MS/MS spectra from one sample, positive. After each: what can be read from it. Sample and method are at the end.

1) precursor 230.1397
95.086=115 <C7H11+ loss of C5H5N5>
109.102=107 <C8H13+ loss of C4H3N5>
121.102=249 <C9H13+ loss of C3H3N5>
124.087=108 <C6H10N3+ loss of C6H6N2>
135.117=220
147.118=113
148.087=177 <C8H10N3+ loss of C4H6N2>
161.132=105
175.148=104
230.140=999 <C12H16N5+ (precursor)>
Assignment: Likely formula C12H15N5 ([M+H]+, ion C12H16N5+). A better scan would help confirm this. Eluted at 402 s.

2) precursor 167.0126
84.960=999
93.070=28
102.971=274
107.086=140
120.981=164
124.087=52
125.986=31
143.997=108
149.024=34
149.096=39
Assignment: Reads as inorganic or metal-containing ion. Eluted at 402 s.

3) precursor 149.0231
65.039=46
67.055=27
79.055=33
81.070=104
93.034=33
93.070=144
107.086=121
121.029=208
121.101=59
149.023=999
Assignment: Composition C8H5O3+; not identified further. Eluted at 401 s.

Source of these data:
Source: Rattus norvegicus
Mass spectrometer: Q Exactive
Preparation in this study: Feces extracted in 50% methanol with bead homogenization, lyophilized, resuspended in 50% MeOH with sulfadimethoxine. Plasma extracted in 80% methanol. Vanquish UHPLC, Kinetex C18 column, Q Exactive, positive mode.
Strain: Sprague Dawley
Method: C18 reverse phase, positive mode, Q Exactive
Treatment: prebiotic diet (GOS and polydextrose)
Latitude and longitude as deposited: 42.06 N, 87.67 W
Time: time point 1
Material: feces
Extract: methanol-water methanol-water (1:1)
Data set: ONR Primary - Stool and Plasma
Keywords: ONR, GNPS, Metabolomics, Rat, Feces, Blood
